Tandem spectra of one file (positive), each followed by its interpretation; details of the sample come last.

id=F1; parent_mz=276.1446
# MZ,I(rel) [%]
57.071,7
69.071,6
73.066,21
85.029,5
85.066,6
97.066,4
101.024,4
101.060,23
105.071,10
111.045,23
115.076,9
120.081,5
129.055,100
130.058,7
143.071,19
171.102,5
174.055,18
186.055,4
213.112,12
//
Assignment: Mass differences fit C8H13NO5 to 73.066. Tentative composition C12H22NO6+. The call may need more than this one scan. Retention time: 414 s.

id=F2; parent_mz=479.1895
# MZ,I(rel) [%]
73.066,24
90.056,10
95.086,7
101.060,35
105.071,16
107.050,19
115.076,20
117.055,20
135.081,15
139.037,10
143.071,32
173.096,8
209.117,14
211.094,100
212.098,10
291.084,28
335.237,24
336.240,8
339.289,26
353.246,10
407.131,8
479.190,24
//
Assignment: Fragments with one fitting formula: 117.055 C5H9O3+, 101.060 C5H9O2+, 73.066 C4H9O+. Formula: undetermined. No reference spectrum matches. Retention time: 414 s.

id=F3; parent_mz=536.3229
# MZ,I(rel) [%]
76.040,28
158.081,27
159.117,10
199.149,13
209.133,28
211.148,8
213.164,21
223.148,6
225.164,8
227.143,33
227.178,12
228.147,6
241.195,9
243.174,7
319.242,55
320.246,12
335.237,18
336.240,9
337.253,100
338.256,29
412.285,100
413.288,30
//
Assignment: Fragments with one fitting formula: 159.117 C12H15+, 76.040 C2H6NO2+. Formula: undetermined. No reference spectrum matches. Retention time: 415 s.

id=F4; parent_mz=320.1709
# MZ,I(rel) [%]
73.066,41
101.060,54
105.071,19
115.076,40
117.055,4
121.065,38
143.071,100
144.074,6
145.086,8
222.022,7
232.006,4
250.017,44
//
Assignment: Likely formula C14H22O7 ([M+NH4]+, ion C14H26NO7+). This scan alone may not settle the call. Retention time: 415 s.

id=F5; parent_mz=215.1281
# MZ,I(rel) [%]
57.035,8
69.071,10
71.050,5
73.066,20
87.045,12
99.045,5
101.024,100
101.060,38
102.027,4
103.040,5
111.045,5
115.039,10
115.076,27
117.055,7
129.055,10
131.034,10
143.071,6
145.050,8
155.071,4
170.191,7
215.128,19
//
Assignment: Tentative composition C11H19O4+. The call may need more than this one scan. Retention time: 416 s.

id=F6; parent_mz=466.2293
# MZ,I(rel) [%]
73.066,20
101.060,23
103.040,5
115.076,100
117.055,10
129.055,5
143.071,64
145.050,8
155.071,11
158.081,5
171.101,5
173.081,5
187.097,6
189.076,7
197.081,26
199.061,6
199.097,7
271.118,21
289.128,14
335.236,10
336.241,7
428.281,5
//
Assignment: Fragments with one fitting formula: 117.055 C5H9O3+, 101.060 C5H9O2+, 73.066 C4H9O+. Candidate ion formulas, none certain: C20H36NO11+, score 0.43. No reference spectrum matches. Retention time: 416 s.

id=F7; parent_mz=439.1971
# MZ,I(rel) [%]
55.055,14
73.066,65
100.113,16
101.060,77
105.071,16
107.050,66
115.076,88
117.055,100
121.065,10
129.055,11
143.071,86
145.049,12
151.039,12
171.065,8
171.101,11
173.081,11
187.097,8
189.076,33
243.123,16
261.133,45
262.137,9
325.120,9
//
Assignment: Fragments with one fitting formula: 117.055 C5H9O3+, 101.060 C5H9O2+, 73.066 C4H9O+. Candidate ion formulas, none certain: C23H27N4O5+, score 0.23. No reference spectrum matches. Retention time: 416 s.

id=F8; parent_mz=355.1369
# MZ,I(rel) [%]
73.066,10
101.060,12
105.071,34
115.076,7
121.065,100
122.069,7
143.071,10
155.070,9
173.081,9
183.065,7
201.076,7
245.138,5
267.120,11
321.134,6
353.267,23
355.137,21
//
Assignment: Likely formula C15H24O8 ([M+Na]+, ion C15H24NaO8+). This ion alone may not settle the call. Retention time: 416 s.

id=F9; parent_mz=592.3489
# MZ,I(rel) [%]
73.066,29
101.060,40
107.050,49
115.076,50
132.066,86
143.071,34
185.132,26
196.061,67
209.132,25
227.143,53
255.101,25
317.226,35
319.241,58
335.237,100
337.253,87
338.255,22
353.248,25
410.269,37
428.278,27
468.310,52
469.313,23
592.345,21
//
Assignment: Fragments with one fitting formula: 132.066 C5H10NO3+, 101.060 C5H9O2+, 73.066 C4H9O+. Candidate ion formulas, none certain: C32H50NO9+, score 0.31. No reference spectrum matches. Retention time: 416 s.

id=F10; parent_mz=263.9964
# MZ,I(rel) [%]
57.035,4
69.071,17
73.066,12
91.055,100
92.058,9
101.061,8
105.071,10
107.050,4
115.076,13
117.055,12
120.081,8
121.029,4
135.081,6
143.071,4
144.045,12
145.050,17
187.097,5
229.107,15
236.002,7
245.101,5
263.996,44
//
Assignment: Formula: undetermined. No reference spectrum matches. Retention time: 417 s.

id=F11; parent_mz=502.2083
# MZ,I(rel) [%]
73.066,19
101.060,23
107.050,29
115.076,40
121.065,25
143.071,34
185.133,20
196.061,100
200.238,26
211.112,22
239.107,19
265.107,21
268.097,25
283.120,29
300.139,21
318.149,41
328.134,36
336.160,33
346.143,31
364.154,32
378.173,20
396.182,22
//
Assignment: Tentative composition C26H32NO9+. This scan alone may not settle the call. Retention time: 417 s.

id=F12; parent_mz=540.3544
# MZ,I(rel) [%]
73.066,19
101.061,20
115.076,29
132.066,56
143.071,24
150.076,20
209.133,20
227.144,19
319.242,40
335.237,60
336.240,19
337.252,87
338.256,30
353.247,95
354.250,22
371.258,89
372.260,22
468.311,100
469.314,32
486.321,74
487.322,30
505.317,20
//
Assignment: Tentative composition C29H50NO8+. This scan alone may not settle the call. Retention time: 418 s.

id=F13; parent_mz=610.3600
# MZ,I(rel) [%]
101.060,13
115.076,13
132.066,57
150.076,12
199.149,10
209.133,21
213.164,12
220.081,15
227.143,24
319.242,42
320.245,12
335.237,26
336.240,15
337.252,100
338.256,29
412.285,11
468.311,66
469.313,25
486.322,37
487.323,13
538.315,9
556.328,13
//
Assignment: Mass differences fit 3 H2O to 556.328. Fragments with one fitting formula: 132.066 C5H10NO3+, 101.060 C5H9O2+. Candidate ion formulas, none certain: C32H52NO10+, score 0.33. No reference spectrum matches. Retention time: 418 s.

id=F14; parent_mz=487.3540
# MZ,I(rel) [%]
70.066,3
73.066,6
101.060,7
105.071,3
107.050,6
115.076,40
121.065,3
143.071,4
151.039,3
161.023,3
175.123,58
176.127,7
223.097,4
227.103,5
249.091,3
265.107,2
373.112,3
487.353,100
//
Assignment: Fragments with one fitting formula: 101.060 C5H9O2+, 73.066 C4H9O+. Candidate ion formulas, none certain: C29H47N2O4+, score 0.13. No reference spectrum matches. Retention time: 419 s.

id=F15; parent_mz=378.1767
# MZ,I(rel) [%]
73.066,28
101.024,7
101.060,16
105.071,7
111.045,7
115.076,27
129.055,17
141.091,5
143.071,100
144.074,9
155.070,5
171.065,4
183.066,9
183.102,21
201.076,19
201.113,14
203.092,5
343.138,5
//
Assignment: Tentative composition C16H28NO9+. Retention time: 420 s.

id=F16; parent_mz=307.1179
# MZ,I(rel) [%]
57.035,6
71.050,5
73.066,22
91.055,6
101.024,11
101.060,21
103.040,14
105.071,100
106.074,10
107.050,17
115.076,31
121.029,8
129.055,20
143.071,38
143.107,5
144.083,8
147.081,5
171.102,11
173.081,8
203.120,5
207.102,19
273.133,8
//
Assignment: Tentative composition C16H19O6+. Retention time: 420 s.

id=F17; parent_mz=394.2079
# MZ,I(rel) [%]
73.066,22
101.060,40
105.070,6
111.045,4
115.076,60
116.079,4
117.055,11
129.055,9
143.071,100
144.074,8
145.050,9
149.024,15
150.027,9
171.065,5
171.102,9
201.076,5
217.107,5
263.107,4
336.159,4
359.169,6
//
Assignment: Tentative composition C17H32NO9+. Retention time: 421 s.

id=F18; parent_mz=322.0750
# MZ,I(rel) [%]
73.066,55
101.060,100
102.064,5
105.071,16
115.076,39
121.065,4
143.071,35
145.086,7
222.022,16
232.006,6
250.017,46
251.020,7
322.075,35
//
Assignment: Fragments with one fitting formula: 105.071 C8H9+, 101.060 C5H9O2+, 73.066 C4H9O+. Candidate ion formulas, none certain: C15H16NO5S+, score 0.47. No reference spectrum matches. Retention time: 421 s.

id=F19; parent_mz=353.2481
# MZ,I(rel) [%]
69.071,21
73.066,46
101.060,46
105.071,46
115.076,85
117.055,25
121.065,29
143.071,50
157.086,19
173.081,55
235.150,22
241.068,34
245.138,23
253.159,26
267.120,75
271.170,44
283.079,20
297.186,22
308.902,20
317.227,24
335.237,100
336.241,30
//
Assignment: Mass differences fit C4H8 to 297.186. Fragments with one fitting formula: 105.071 C8H9+, 101.060 C5H9O2+, 73.066 C4H9O+. Formula: undetermined. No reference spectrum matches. Retention time: 422 s.

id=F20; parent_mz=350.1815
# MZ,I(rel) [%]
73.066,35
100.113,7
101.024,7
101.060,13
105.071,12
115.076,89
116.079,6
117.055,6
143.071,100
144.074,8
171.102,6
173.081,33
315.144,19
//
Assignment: Likely formula C15H24O8 ([M+NH4]+, ion C15H28NO8+). Retention time: 422 s.

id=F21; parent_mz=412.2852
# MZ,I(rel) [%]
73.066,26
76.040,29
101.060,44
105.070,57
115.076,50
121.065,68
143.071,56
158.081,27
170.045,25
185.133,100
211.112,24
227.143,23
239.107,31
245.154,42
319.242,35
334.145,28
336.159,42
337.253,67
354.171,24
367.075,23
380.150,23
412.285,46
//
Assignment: Likely formula C26H41NO5 ([M+H-2H2O]+, ion C26H38NO3+). This scan alone may not settle the call. Retention time: 422 s.

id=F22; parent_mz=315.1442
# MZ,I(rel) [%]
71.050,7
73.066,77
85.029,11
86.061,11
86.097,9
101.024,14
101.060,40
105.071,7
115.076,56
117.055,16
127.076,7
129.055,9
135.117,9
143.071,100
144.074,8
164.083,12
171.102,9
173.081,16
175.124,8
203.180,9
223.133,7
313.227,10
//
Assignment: Fragments with one fitting formula: 117.055 C5H9O3+, 101.060 C5H9O2+, 73.066 C4H9O+. Candidate ion formulas, none certain: C16H19N4O3+, score 0.27. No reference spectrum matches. Retention time: 422 s.

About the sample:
Organism: Fusarium fujikuroi
MS platform: Q Exactive
Study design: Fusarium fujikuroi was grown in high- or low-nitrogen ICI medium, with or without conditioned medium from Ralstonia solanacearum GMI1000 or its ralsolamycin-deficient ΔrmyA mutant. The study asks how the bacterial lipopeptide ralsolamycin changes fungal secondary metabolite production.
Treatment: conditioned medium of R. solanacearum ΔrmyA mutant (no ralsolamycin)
Material: culture extract
Medium: high-nitrogen ICI medium (60 mM NH4NO3)
Project: Fusarium
Tags: Co-Culture 10% ICI 100% ICI
MassIVE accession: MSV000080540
